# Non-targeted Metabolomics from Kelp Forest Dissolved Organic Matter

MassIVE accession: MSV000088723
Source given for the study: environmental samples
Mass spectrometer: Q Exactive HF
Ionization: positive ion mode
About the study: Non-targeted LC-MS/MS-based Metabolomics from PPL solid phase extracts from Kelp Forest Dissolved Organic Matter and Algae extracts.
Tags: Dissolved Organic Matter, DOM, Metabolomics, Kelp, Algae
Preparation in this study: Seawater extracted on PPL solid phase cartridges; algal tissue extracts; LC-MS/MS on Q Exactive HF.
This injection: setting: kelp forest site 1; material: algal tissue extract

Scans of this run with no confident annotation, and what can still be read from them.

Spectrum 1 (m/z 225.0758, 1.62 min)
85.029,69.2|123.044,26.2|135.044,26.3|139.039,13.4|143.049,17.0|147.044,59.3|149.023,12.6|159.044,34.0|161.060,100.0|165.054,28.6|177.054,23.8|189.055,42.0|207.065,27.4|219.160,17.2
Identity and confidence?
C11H13O5+; most likely C11H12O5 as [M+H]+. No structure assigned. Estimated probability 0.88.
Peaks:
  85.029 = C4H5O2+
  123.044 = C7H7O2+
  135.044 = C8H7O2+ (loss of C3H6O3)
  139.039 = C7H7O3+ (loss of C4H6O2)
  143.049 = C10H7O+ (loss of CH6O4)
  147.044 = C9H7O2+ (loss of C2H6O3)
  149.023 = C8H5O3+ (loss of C3H8O2)
  159.044 = C10H7O2+ (loss of CH6O3)
  161.060 = C10H9O2+ (loss of CH2O2 + H2O)
  189.055 = C11H9O3+ (loss of 2 H2O)

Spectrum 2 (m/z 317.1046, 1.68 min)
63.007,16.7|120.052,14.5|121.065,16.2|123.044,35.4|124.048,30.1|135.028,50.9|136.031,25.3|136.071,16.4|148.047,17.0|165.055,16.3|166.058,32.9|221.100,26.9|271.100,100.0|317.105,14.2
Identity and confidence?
Losses from the precursor: CH2O2 to 271.100. Fragments with one fitting formula: 123.044 C7H7O2+, 121.065 C8H9O+. No confident formula. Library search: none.

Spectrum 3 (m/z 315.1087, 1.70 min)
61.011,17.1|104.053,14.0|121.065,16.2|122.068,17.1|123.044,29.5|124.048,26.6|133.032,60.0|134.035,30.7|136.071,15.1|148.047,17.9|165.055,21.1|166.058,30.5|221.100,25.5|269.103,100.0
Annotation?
Losses from the precursor: CH2O2 to 269.103. Fragments with one fitting formula: 123.044 C7H7O2+, 121.065 C8H9O+. No confident formula. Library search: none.

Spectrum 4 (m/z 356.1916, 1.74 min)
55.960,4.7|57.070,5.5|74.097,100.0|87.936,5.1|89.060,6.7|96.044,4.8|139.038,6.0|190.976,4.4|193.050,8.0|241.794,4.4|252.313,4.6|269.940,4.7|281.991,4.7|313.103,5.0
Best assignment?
Tentative formulas, best first: C14H30NO9+ (score 0.66, explains 53%). Assuming C14H30NO9+: assigned ions: 193.050 C10H9O4+, 139.038 C7H7O3+, 89.060 C4H9O2+, 57.070 C4H9+. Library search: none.

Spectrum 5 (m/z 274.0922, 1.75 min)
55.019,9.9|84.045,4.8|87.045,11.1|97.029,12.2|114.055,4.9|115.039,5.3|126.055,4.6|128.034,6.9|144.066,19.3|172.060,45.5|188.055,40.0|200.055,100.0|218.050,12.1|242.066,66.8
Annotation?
C11H16NO7+; most likely C11H15NO7 as [M+H]+. No structure assigned. Estimated probability 0.84.
Peaks:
  55.019 = C3H3O+
  84.045 = C4H6NO+
  87.045 = C4H7O2+
  97.029 = C5H5O2+
  114.055 = C5H8NO2+
  115.039 = C5H7O3+
  126.055 = C6H8NO2+
  128.034 = C5H6NO3+
  144.066 = C6H10NO3+
  172.060 = C7H10NO4+
  188.055 = C7H10NO5+ (loss of C4H6O2)
  200.055 = C8H10NO5+ (loss of C3H6O2)
  242.066 = C10H12NO6+ (loss of CH4O)

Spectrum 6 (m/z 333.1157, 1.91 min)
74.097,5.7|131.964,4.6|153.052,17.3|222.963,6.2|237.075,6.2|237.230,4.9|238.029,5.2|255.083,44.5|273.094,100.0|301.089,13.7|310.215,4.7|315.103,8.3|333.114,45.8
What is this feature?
Losses from the precursor: C6H12O6 to 153.052. Fragments with one fitting formula: 74.097 C4H12N+. No confident formula. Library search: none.

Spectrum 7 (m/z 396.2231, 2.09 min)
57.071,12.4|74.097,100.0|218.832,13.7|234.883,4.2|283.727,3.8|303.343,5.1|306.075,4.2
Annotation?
Fragments with one fitting formula: 74.097 C4H12N+. Tentative formulas, best first: C17H34NO9+ (score 0.22, explains 39%). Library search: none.

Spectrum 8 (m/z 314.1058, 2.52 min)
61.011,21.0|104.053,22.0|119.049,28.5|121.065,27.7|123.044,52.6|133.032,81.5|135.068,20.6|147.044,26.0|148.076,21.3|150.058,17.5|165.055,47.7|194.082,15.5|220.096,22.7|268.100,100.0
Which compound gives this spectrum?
Likely CSCCC(NC(Cc1ccc(O)cc1)C(=O)O)C(=O)O (C14H19NO5S, [M+H]+). Likely class: Carboxylic acids and derivatives. Estimated probability 0.70.
Possible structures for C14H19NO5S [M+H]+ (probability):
  0.70 CSCCC(NC(Cc1ccc(O)cc1)C(=O)O)C(=O)O
  0.30 something else
Peaks:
  61.011 = C2H5S+
  104.053 = C4H10NS+
  119.049 = C8H7O+
  121.065 = C8H9O+
  123.044 = C7H7O2+
  133.032 = C5H9O2S+ (piece *C(CCSC)C(=O)O)
  135.068 = C8H9NO+•
  147.044 = C9H7O2+
  148.076 = C9H10NO+
  150.058 = C5H12NO2S+ (piece *NC(CCSC)C(=O)O)
  165.055 = C9H9O3+ (piece *C(Cc1ccc(O)cc1)C(=O)O)
  194.082 = C10H12NO3+
  268.100 = C13H18NO3S+ (loss of CH2O2)
